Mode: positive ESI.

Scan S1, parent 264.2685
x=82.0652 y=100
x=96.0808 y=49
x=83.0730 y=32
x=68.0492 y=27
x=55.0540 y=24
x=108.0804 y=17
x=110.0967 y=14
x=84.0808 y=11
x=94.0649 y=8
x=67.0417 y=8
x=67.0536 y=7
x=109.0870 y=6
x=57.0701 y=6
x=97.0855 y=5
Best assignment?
C18H34N+; most likely C18H33N as [M+H]+. No structure assigned. RT = 10.5 min.
Assigned peaks: 110.0967 C7H12N+; 108.0804 C7H10N+; 96.0808 C6H10N+; 94.0649 C6H8N+; 84.0808 C5H10N+; 82.0652 C5H8N+; 68.0492 C4H6N+; 67.0536 C5H7+; 57.0701 C4H9+; 55.0540 C4H7+

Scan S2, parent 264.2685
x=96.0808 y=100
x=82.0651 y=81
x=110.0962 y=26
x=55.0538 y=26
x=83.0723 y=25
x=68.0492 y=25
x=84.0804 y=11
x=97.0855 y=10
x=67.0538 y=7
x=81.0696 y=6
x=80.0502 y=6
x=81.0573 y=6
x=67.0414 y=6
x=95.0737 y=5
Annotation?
C18H34N+; most likely C18H33N as [M+H]+. No structure assigned. RT = 10.1 min.
Assigned peaks: 110.0962 C7H12N+; 96.0808 C6H10N+; 84.0804 C5H10N+; 82.0651 C5H8N+; 81.0696 C6H9+; 80.0502 C5H6N+; 68.0492 C4H6N+; 67.0538 C5H7+; 55.0538 C4H7+

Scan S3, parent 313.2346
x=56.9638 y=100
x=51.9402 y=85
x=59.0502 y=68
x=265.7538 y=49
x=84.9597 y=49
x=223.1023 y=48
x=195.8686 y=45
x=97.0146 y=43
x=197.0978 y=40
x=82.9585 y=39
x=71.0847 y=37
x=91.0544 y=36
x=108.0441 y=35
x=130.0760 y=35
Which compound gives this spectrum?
Small ions: 108.0441 C6H6NO+, 91.0544 C7H7+, 71.0847 C5H11+. Commonly read as 91.0544 (benzyl or tropylium), though other structures fit. Formula: undetermined. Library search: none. RT = 10.5 min

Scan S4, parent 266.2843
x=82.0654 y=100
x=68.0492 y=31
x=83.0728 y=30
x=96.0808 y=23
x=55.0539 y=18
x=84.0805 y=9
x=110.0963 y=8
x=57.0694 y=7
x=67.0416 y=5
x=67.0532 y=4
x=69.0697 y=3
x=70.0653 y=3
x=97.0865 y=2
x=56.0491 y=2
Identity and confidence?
Tentative composition C18H36N+. RT = 10.5 min.
Assigned peaks: 110.0963 C7H12N+; 96.0808 C6H10N+; 84.0805 C5H10N+; 82.0654 C5H8N+; 68.0492 C4H6N+; 57.0694 C4H9+; 55.0539 C4H7+

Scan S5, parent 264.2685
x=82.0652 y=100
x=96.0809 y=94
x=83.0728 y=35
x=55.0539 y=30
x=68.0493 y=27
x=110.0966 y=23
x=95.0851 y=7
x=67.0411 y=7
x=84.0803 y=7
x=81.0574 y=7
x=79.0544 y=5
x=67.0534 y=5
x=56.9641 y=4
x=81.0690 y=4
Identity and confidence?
C18H34N+; most likely C18H33N as [M+H]+. No structure assigned. RT = 10.2 min.
Assigned peaks: 110.0966 C7H12N+; 96.0809 C6H10N+; 95.0851 C7H11+; 84.0803 C5H10N+; 82.0652 C5H8N+; 81.0690 C6H9+; 79.0544 C6H7+; 68.0493 C4H6N+; 67.0534 C5H7+; 55.0539 C4H7+

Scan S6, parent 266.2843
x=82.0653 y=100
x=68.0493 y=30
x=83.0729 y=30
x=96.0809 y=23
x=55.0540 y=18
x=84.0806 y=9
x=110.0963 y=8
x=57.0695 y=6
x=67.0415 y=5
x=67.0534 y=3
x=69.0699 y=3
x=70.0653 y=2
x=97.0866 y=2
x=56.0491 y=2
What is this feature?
Tentatively 5-methyl-4-tridecyl-3,4-dihydro-2H-pyrrole, CCCCCCCCCCCCCC1CCN=C1C or a related isomer (C18H35N, [M+H]+). RT = 10.6 min.
Structure candidates for C18H35N [M+H]+, most likely first: 5-methyl-4-tridecyl-3,4-dihydro-2H-pyrrole, CCCCCCCCCCCCCC1CCN=C1C (58%); 6-tridecyl-2,3,4,5-tetrahydropyridine, CCCCCCCCCCCCCC1=NCCCC1 (5%); something else (37%)
Assigned peaks: 110.0963 C7H12N+; 96.0809 C6H10N+; 84.0806 C5H10N+; 82.0653 C5H8N+; 68.0493 C4H6N+; 57.0695 C4H9+; 55.0540 C4H7+

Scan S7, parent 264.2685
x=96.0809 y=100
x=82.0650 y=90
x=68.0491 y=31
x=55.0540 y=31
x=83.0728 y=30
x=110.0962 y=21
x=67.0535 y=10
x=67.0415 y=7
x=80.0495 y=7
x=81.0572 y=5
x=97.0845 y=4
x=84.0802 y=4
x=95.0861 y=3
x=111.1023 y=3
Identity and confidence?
C18H34N+; most likely C18H33N as [M+H]+. No structure assigned. RT = 10.2 min.
Assigned peaks: 110.0962 C7H12N+; 96.0809 C6H10N+; 82.0650 C5H8N+; 80.0495 C5H6N+; 68.0491 C4H6N+; 67.0535 C5H7+; 55.0540 C4H7+

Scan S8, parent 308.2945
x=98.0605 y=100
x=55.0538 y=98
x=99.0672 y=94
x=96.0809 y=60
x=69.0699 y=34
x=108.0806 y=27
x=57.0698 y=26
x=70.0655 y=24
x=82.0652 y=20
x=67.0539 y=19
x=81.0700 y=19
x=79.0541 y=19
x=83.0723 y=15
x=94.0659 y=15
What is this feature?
C20H38NO+; most likely C20H37NO as [M+H]+. No structure assigned. RT = 10.3 min.
Assigned peaks: 108.0806 C7H10N+; 98.0605 C5H8NO+; 96.0809 C6H10N+; 94.0659 C6H8N+; 82.0652 C5H8N+; 81.0700 C6H9+; 79.0541 C6H7+; 70.0655 C4H8N+; 69.0699 C5H9+; 67.0539 C5H7+; 57.0698 C4H9+; 55.0538 C4H7+

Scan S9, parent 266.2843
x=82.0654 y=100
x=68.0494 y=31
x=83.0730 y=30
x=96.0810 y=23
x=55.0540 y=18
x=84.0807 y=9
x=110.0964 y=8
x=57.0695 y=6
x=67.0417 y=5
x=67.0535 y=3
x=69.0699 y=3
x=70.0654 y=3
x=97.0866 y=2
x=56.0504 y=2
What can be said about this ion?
Tentative composition C18H36N+. RT = 10.6 min.
Assigned peaks: 110.0964 C7H12N+; 96.0810 C6H10N+; 84.0807 C5H10N+; 82.0654 C5H8N+; 68.0494 C4H6N+; 57.0695 C4H9+; 55.0540 C4H7+

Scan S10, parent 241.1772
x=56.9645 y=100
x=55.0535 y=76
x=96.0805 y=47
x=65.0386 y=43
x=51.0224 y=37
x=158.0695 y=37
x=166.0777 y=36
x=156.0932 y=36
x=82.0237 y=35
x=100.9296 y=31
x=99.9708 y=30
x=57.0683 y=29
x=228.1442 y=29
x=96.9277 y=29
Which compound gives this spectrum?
Small ions: 55.0535 C4H7+. Formula: undetermined. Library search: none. RT = 10.1 min

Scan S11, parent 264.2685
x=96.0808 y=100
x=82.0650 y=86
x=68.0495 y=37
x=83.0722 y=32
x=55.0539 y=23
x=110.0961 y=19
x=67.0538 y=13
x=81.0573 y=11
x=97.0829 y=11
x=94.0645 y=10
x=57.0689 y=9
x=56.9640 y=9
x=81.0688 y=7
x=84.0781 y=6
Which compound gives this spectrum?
C18H34N+; most likely C18H33N as [M+H]+. No structure assigned. RT = 10.3 min.
Assigned peaks: 110.0961 C7H12N+; 96.0808 C6H10N+; 94.0645 C6H8N+; 82.0650 C5H8N+; 81.0688 C6H9+; 68.0495 C4H6N+; 67.0538 C5H7+; 57.0689 C4H9+; 55.0539 C4H7+

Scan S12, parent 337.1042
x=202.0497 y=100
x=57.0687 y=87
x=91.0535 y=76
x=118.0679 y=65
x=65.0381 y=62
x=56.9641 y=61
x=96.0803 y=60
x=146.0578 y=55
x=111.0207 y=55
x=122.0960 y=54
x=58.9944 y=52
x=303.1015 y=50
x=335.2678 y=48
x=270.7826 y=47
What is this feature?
Tentative composition C18H18NaO5+. Much of the strong signal is not assigned to this ion. RT = 10.2 min

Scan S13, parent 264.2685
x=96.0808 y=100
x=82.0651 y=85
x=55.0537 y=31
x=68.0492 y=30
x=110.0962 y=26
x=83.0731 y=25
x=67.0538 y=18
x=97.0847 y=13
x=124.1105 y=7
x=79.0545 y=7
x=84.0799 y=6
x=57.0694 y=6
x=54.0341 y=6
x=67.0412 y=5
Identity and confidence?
C18H34N+; most likely C18H33N as [M+H]+. No structure assigned. RT = 10.3 min.
Assigned peaks: 110.0962 C7H12N+; 96.0808 C6H10N+; 84.0799 C5H10N+; 82.0651 C5H8N+; 79.0545 C6H7+; 68.0492 C4H6N+; 67.0538 C5H7+; 57.0694 C4H9+; 55.0537 C4H7+; 54.0341 C3H4N+

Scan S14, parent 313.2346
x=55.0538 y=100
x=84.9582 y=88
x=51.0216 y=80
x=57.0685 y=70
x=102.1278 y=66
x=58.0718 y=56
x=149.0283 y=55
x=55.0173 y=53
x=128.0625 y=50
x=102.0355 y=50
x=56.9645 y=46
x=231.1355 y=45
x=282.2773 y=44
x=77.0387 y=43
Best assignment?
Small ions: 102.1278 C6H16N+, 77.0387 C6H5+, 55.0538 C4H7+, 55.0173 C3H3O+. Formula: undetermined. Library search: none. RT = 10.5 min

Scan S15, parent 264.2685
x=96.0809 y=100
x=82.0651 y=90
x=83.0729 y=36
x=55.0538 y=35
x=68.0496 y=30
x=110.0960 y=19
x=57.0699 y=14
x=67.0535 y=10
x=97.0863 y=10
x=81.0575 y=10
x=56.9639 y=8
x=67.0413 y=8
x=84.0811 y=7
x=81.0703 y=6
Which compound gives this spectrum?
C18H34N+; most likely C18H33N as [M+H]+. No structure assigned. RT = 10.4 min.
Assigned peaks: 110.0960 C7H12N+; 96.0809 C6H10N+; 84.0811 C5H10N+; 82.0651 C5H8N+; 81.0703 C6H9+; 68.0496 C4H6N+; 67.0535 C5H7+; 57.0699 C4H9+; 55.0538 C4H7+

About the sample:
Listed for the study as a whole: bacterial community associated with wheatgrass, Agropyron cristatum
Acquired on: Agilent iFunnel 6550 Q-ToF LC/MS System
Study design: Time-course study of the metabolic stability of control and wheatgrass-associated mixed microbial cultures.
Material: mixed microbial culture
Dataset: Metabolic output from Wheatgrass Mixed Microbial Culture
